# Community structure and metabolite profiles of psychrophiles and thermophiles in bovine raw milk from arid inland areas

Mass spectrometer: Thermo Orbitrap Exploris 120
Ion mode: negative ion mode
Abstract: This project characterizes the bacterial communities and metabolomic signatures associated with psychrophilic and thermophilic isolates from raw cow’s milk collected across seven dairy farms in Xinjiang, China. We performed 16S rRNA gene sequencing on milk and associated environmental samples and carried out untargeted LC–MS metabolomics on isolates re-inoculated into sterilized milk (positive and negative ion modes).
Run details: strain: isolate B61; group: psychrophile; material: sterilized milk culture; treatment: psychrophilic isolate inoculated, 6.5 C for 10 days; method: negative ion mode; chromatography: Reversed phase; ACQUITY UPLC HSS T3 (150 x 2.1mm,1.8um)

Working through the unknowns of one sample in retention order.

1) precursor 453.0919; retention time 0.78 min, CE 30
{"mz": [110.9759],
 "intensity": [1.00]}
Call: Reads as inorganic or metal-containing ion. (p = 0.65)

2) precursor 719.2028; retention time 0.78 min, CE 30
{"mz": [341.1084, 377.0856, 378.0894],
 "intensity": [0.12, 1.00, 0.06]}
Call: Tentative formulas, best first: C24H44ClO22-, score 0.45. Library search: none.

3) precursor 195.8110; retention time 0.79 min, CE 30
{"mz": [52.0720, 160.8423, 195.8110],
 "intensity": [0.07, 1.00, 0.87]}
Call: Reads as inorganic or metal-containing ion. A better scan would help confirm this. (p = 0.78)
